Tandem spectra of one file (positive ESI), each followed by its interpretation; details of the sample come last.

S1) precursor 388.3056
57.071 (Intensität 8) "C4H9+", 62.982 (Intensität 33), 66.050 (Intensität 6)
74.097 (Intensität 100) "C4H12N+", 106.987 (Intensität 7), 218.806 (Intensität 17)
317.073 (Intensität 6)
Best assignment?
Ion formula probably C21H42NO5+. (p = 0.74). Observed at 11.3 min.

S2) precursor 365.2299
57.071 (Intensität 7) "C4H9+", 67.055 (Intensität 8) "C5H7+", 69.070 (Intensität 6) "C5H9+"
81.070 (Intensität 7) "C6H9+", 85.065 (Intensität 4) "C5H9O+", 95.050 (Intensität 16) "C6H7O+"
95.086 (Intensität 7) "C7H11+", 99.045 (Intensität 9) "C5H7O2+", 111.044 (Intensität 5) "C6H7O2+"
123.044 (Intensität 4) "C7H7O2+", 303.230 (Intensität 7) "C18H32NaO2+", 321.240 (Intensität 27) "C18H34NaO3+"
347.257 (Intensität 5), 365.229 (Intensität 100) "precursor"
Identity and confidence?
Ion formula probably C19H34NaO5+. Another ion of the same compound would help confirm this. (p = 0.81). Observed at 11.2 min.

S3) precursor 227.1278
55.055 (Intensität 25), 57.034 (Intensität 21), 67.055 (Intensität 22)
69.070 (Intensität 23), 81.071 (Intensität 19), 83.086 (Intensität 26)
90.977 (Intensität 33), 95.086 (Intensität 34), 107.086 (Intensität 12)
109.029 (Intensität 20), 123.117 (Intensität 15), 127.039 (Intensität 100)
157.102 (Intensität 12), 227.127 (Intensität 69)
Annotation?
Losses from the precursor: C5H8O4 to 95.086, C6H10O4 to 81.071. By mass alone: 127.039 C6H7O3+, 123.117 C9H15+, 109.029 C6H5O2+, 107.086 C8H11+, 95.086 C7H11+, 83.086 C6H11+, 81.071 C6H9+, 69.070 C5H9+. Observed at 11.4 min.

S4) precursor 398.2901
57.071 (Intensität 10) "C4H9+", 74.097 (Intensität 100) "C4H12N+", 91.046 (Intensität 3)
218.018 (Intensität 5), 218.044 (Intensität 11), 289.070 (Intensität 3)
334.145 (Intensität 3), 346.284 (Intensität 3)
What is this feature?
Ion formula probably C22H40NO5+. (p = 0.85). Observed at 10.8 min.

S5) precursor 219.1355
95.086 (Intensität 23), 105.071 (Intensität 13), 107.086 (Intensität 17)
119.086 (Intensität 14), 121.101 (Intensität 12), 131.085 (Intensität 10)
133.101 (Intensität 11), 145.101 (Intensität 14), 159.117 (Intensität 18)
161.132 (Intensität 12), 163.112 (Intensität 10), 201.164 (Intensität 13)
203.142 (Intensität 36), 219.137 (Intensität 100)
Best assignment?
By mass alone: 163.112 C11H15O+, 121.101 C9H13+, 107.086 C8H11+, 95.086 C7H11+. Observed at 9.0 min.

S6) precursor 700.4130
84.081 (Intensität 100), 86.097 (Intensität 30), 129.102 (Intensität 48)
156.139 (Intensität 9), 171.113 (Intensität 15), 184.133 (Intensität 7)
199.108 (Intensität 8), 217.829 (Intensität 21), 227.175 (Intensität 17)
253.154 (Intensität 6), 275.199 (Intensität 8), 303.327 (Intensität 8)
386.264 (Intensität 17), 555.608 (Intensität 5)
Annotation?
By mass alone: 171.113 C8H15N2O2+, 156.139 C9H18NO+, 129.102 C6H13N2O+, 86.097 C5H12N+, 84.081 C5H10N+. Commonly read as 86.097 (leucine or isoleucine immonium), 84.081 (lysine or pipecolate immonium), though other structures fit. Observed at 8.8 min.

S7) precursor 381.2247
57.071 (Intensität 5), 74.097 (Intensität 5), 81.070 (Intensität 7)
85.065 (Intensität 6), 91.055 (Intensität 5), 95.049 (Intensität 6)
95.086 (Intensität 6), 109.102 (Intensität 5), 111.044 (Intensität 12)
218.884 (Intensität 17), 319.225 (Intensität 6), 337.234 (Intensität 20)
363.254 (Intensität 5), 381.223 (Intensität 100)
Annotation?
By mass alone: 111.044 C6H7O2+, 109.102 C8H13+, 95.086 C7H11+, 95.049 C6H7O+, 85.065 C5H9O+, 81.070 C6H9+, 74.097 C4H12N+. Observed at 9.9 min.

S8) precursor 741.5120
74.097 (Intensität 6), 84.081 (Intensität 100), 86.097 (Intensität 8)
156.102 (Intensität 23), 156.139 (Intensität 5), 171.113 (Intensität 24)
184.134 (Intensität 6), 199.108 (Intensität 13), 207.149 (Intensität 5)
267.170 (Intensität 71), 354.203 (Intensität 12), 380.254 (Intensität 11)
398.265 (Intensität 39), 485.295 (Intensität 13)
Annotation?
Candidate ion formulas, none certain: C37H69N6O9+, score 0.21. By mass alone: 171.113 C8H15N2O2+, 156.139 C9H18NO+, 156.102 C8H14NO2+, 86.097 C5H12N+, 84.081 C5H10N+, 74.097 C4H12N+. Commonly read as 84.081 (lysine or pipecolate immonium), though other structures fit. Observed at 9.5 min.

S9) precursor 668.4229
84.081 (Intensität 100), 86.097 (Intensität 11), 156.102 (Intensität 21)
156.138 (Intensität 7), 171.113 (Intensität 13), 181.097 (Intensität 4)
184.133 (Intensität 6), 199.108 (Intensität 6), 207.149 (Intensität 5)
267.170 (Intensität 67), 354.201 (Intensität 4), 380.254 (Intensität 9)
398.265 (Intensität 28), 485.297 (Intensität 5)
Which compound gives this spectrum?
Candidate ion formulas, none certain: C33H58N5O9+, score 0.25. By mass alone: 171.113 C8H15N2O2+, 156.138 C9H18NO+, 156.102 C8H14NO2+, 86.097 C5H12N+, 84.081 C5H10N+. Commonly read as 84.081 (lysine or pipecolate immonium), though other structures fit. Observed at 9.7 min.

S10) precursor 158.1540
55.935 (Intensität 14), 57.071 (Intensität 17) "C4H9+", 72.081 (Intensität 5) "C4H10N+"
90.948 (Intensität 3), 97.008 (Intensität 3), 102.092 (Intensität 50) "C5H12NO+"
106.992 (Intensität 3), 113.060 (Intensität 6), 125.003 (Intensität 10)
128.951 (Intensität 8), 135.945 (Intensität 4), 146.961 (Intensität 8)
153.956 (Intensität 4), 158.154 (Intensität 100) "precursor"
What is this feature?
Ion C9H20NO+, likely [M+H]+ of C9H19NO; structure open. (p = 0.87). Observed at 9.1 min.
Structure candidates for C9H19NO [M+H]+, most likely first: 3-methyl-N-(2-methylpropyl)butanamide, CC(C)CNC(=O)CC(C)C: 0.06; N-(2-methylpropyl)pentanamide, CCCCC(=O)NCC(C)C: 0.06; N,N-dibutylformamide, CCCCN(C=O)CCCC: 0.05; none of these: 0.83

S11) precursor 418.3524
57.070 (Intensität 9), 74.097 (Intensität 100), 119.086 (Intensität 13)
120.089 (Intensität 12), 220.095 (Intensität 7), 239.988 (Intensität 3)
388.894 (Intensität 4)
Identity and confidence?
Candidate ion formulas, none certain: C23H48NO5+, score 0.72. Under C23H48NO5+: fragments: 119.086 C9H11+, 57.070 C4H9+. Observed at 10.9 min.

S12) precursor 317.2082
71.050 (Intensität 10) "C4H7O+", 81.070 (Intensität 7) "C6H9+", 93.071 (Intensität 9) "C7H9+"
95.050 (Intensität 27) "C6H7O+", 95.086 (Intensität 8) "C7H11+", 107.086 (Intensität 9) "C8H11+"
109.102 (Intensität 8) "C8H13+", 121.065 (Intensität 7) "C8H9O+", 121.101 (Intensität 8) "C9H13+"
145.101 (Intensität 5) "C11H13+", 271.206 (Intensität 6), 299.199 (Intensität 18) "C18H28NaO2+"
303.337 (Intensität 6), 317.209 (Intensität 100) "precursor"
Annotation?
Ion formula probably C18H30NaO3+. Another ion of the same compound would help confirm this. (p = 0.76). Observed at 11.0 min.

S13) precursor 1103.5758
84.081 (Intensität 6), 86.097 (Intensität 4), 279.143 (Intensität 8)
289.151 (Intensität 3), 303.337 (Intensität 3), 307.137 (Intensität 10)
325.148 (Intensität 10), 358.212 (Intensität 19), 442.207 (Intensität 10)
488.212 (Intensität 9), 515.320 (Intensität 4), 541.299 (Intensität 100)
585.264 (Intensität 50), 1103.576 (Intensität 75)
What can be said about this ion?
Ion formula C53H80N10NaO14+; adduct and structure open. Another ion of the same compound would help confirm this. Much of the strong signal is not assigned to this ion. Observed at 9.4 min.

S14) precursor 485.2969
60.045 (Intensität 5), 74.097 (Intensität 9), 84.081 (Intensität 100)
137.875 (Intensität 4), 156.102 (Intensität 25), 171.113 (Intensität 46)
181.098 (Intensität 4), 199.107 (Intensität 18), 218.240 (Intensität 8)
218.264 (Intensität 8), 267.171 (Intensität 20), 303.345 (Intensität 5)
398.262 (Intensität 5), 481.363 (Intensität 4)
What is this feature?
Candidate ion formulas, none certain: C23H41N4O7+, score 0.09. By mass alone: 171.113 C8H15N2O2+, 156.102 C8H14NO2+, 84.081 C5H10N+, 74.097 C4H12N+. Commonly read as 84.081 (lysine or pipecolate immonium), though other structures fit. Observed at 9.5 min.

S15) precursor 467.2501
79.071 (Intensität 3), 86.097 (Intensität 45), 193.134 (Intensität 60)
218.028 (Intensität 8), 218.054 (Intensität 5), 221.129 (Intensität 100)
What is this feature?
Candidate ion formulas, none certain: C22H35N4O7+, score 0.16. By mass alone: 86.097 C5H12N+. Commonly read as 86.097 (leucine or isoleucine immonium), though other structures fit. Observed at 9.1 min.

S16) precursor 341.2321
55.055 (Intensität 15) "C4H7+", 57.071 (Intensität 39) "C4H9+", 67.055 (Intensität 21) "C5H7+"
69.070 (Intensität 16) "C5H9+", 81.070 (Intensität 26) "C6H9+", 85.102 (Intensität 50) "C6H13+"
95.086 (Intensität 30) "C7H11+", 109.029 (Intensität 19) "C6H5O2+", 109.101 (Intensität 26) "C8H13+"
113.096 (Intensität 36) "C7H13O+", 115.039 (Intensität 35) "C5H7O3+", 127.039 (Intensität 100) "C6H7O3+"
179.106 (Intensität 23) "C11H15O2+", 197.117 (Intensität 27) "C11H17O3+"
Identity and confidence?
Ion formula probably C19H33O5+. (p = 0.84). Observed at 10.3 min.

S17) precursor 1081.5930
84.081 (Intensität 82) "C5H10N+", 86.097 (Intensität 48) "C5H12N+", 116.071 (Intensität 15) "C5H10NO2+"
136.076 (Intensität 14) "C8H10NO+", 156.102 (Intensität 19) "C8H14NO2+", 156.138 (Intensität 15) "C9H18NO+"
181.097 (Intensität 100) "C9H13N2O2+", 209.093 (Intensität 29) "C10H13N2O3+", 266.186 (Intensität 16) "C12H22N6O+•"
267.170 (Intensität 58) "C12H21N5O2+•", 336.228 (Intensität 50) "C18H30N3O3+", 364.227 (Intensität 27) "C24H30NO2+"
433.244 (Intensität 16), 519.316 (Intensität 29)
Identity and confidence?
Likely nostopeptolide A1, CCCC(=O)NC(C(=O)NC1COC(=O)C2CCCN2C(=O)C(Cc2ccc(O)cc2)NC(=O)C(CC(N)=O)NC(=O)CNC(=O)C(CC(C)C)NC(=O)CC(=O)C(CC(C)C)NC(=O)C2CC(C)CN2C1=O)C(C)CC or a close isomer (C53H80N10O14, [M+H]+). Class: Peptidomimetics. (p = 0.86). Observed at 9.5 min.
Structure candidates for C53H80N10O14 [M+H]+, most likely first: nostopeptolide A1, CCCC(=O)NC(C(=O)NC1COC(=O)C2CCCN2C(=O)C(Cc2ccc(O)cc2)NC(=O)C(CC(N)=O)NC(=O)CNC(=O)C(CC(C)C)NC(=O)CC(=O)C(CC(C)C)NC(=O)C2CC(C)CN2C1=O)C(C)CC: 0.86; none of these: 0.14

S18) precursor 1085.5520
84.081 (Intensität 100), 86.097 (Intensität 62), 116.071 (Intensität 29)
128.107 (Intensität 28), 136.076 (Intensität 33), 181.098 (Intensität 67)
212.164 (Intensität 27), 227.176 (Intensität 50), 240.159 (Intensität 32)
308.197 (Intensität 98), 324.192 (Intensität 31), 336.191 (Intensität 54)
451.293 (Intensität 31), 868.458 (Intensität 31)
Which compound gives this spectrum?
By mass alone: 136.076 C8H10NO+, 128.107 C7H14NO+, 116.071 C5H10NO2+, 86.097 C5H12N+, 84.081 C5H10N+. Commonly read as 136.076 (tyrosine immonium), 86.097 (leucine or isoleucine immonium), 84.081 (lysine or pipecolate immonium), though other structures fit. Observed at 9.4 min.

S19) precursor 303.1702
69.071 (Intensität 3), 71.086 (Intensität 8) "C5H11+", 95.086 (Intensität 2)
99.081 (Intensität 5) "C6H11O+", 130.066 (Intensität 6) "C9H8N+", 132.081 (Intensität 4)
144.081 (Intensität 5) "C10H10N+", 146.060 (Intensität 26) "C9H8NO+", 159.092 (Intensität 46) "C10H11N2+"
170.060 (Intensität 4), 187.087 (Intensität 3), 188.071 (Intensität 100) "C11H10NO2+"
205.097 (Intensität 15) "C11H13N2O2+", 257.164 (Intensität 4)
Which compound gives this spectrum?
Ion C17H23N2O3+, likely [M+H]+ of C17H22N2O3; structure open. (p = 1.00). Observed at 9.1 min.
Structure candidates for C17H22N2O3 [M+H]+, most likely first: 2-(hexanoylamino)-3-(1H-indol-3-yl)propanoic acid, CCCCCC(=O)NC(Cc1c[nH]c2ccccc12)C(=O)O (in silico): 0.09; 3-(1H-indol-3-yl)-2-(3-methylpentanoylamino)propanoic acid, CCC(C)CC(=O)NC(Cc1c[nH]c2ccccc12)C(=O)O: 0.08; CC(C)C(C)C(=O)NC(Cc1c[nH]c2ccccc12)C(=O)O: 0.07; none of these: 0.76

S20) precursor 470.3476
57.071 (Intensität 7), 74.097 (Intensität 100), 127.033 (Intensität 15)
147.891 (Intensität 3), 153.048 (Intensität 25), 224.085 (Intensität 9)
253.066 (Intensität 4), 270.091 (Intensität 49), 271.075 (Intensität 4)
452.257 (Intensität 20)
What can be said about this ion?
Ion formula probably C26H48NO6+. Much of the strong signal is not assigned to this ion. Observed at 11.0 min.

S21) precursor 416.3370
57.071 (Intensität 14) "C4H9+", 69.944 (Intensität 3), 74.097 (Intensität 100) "C4H12N+"
101.917 (Intensität 4), 102.041 (Intensität 4), 119.086 (Intensität 43) "C9H11+"
120.089 (Intensität 28), 134.012 (Intensität 3), 303.341 (Intensität 4)
362.885 (Intensität 3)
Which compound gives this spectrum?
Ion formula probably C23H46NO5+. (p = 0.63). Observed at 11.1 min.

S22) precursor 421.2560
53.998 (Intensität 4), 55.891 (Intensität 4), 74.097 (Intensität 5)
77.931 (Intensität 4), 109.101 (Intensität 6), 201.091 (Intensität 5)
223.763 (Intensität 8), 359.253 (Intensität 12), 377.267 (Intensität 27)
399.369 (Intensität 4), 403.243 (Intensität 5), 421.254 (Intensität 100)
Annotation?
Losses from the precursor: CO2 to 377.267. By mass alone: 109.101 C8H13+. Observed at 11.4 min.

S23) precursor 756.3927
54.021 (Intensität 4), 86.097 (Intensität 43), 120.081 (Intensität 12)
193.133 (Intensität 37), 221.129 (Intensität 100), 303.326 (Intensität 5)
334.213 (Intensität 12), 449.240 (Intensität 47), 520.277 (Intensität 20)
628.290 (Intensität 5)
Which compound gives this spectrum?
By mass alone: 120.081 C8H10N+, 86.097 C5H12N+. Commonly read as 86.097 (leucine or isoleucine immonium), though other structures fit. Observed at 10.6 min.

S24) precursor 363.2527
67.055 (Intensität 46) "C5H7+", 69.070 (Intensität 29) "C5H9+", 81.070 (Intensität 75) "C6H9+"
85.065 (Intensität 26) "C5H9O+", 93.070 (Intensität 35) "C7H9+", 95.050 (Intensität 30) "C6H7O+"
95.086 (Intensität 100) "C7H11+", 99.044 (Intensität 53) "C5H7O2+", 107.086 (Intensität 25) "C8H11+"
109.102 (Intensität 58) "C8H13+", 111.044 (Intensität 23) "C6H7O2+", 121.101 (Intensität 28) "C9H13+"
135.117 (Intensität 22) "C10H15+", 345.241 (Intensität 23) "C20H34NaO3+"
Which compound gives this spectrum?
Ion formula probably C20H36NaO4+. (p = 0.64). Observed at 10.6 min.

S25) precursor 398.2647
74.097 (Intensität 12) "C4H12N+", 84.081 (Intensität 100) "C5H10N+", 156.102 (Intensität 10) "C8H14NO2+"
207.149 (Intensität 6) "C12H19N2O+", 222.248 (Intensität 3), 222.270 (Intensität 3)
249.159 (Intensität 3), 267.170 (Intensität 36), 355.162 (Intensität 2)
380.255 (Intensität 2)
Annotation?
Ion formula probably C20H36N3O5+. (p = 0.58). Observed at 9.5 min.

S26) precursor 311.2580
55.055 (Intensität 14) "C4H7+", 57.034 (Intensität 26) "C3H5O+", 57.070 (Intensität 29) "C4H9+"
69.071 (Intensität 35) "C5H9+", 71.086 (Intensität 13) "C5H11+", 81.070 (Intensität 16) "C6H9+"
83.086 (Intensität 21) "C6H11+", 93.070 (Intensität 14) "C7H9+", 95.086 (Intensität 21) "C7H11+"
97.101 (Intensität 16) "C7H13+", 107.086 (Intensität 15) "C8H11+", 209.117 (Intensität 100)
237.112 (Intensität 59), 293.212 (Intensität 14)
What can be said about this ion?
Ion formula C19H35O3+; adduct and structure open. (p = 1.00). Observed at 10.5 min.

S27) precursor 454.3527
57.071 (Intensität 12) "C4H9+", 74.097 (Intensität 100), 97.034 (Intensität 4)
220.107 (Intensität 12), 248.878 (Intensität 4), 267.057 (Intensität 4)
341.362 (Intensität 4), 381.687 (Intensität 4)
Annotation?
Ion formula probably C26H48NO5+. (p = 0.74). Observed at 11.3 min.

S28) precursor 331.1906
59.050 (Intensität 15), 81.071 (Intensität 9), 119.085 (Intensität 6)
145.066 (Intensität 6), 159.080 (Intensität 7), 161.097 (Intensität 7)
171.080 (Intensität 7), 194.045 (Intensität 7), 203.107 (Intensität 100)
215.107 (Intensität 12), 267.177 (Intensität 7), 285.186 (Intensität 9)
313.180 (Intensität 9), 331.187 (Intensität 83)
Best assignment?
Candidate ion formulas, none certain: C20H27O4+, score 0.94. The first would be C20H26O4 as [M+H]+. Under C20H27O4+: peaks explained: 313.180 C20H25O3+, 285.186 C19H25O2+, 215.107 C14H15O2+, 203.107 C13H15O2+, 171.080 C12H11O+, 161.097 C11H13O+, 159.080 C11H11O+, 145.066 C10H9O+, 119.085 C9H11+, 81.071 C6H9+, 59.050 C3H7O+. Observed at 9.2 min.

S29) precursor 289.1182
81.070 (Intensität 6) "C6H9+", 93.070 (Intensität 7) "C7H9+", 95.086 (Intensität 9) "C7H11+"
107.086 (Intensität 7) "C8H11+", 109.101 (Intensität 9) "C8H13+", 135.117 (Intensität 10)
161.132 (Intensität 6), 175.123 (Intensität 7) "C11H15N2+", 188.095 (Intensität 6) "C11H12N2O+•"
231.139 (Intensität 6), 243.112 (Intensität 27), 261.126 (Intensität 10)
271.107 (Intensität 52) "C15H15N2O3+", 289.118 (Intensität 100) "precursor"
Which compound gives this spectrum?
Tentatively Apaziquone, Cn1c(C=CCO)c(CO)c2c1C(=O)C=C(N1CC1)C2=O (C15H16N2O4, [M+H]+). (p = 0.51). Observed at 8.8 min.
Structure candidates for C15H16N2O4 [M+H]+, most likely first: Apaziquone, Cn1c(C=CCO)c(CO)c2c1C(=O)C=C(N1CC1)C2=O: 0.51; none of these: 0.49

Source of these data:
Source: Nostoc punctiforme PCC 73102
Acquired on: Q Exactive HF
Study design: A panel of cyanobacterial strains was grown and sampled as culture supernatant (solid-phase extracted) and as cell pellet extract for non-targeted LC-MS/MS metabolomics. The study supports a native metabolomics screen for chymotrypsin-binding protease inhibitors. Blanks, a medium control and a QC are included.
Preparation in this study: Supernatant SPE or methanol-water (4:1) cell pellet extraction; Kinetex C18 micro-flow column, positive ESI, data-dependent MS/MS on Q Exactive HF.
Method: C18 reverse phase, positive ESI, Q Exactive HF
Extract: solid-phase extraction of supernatant
Material: culture supernatant (SPE)
Study: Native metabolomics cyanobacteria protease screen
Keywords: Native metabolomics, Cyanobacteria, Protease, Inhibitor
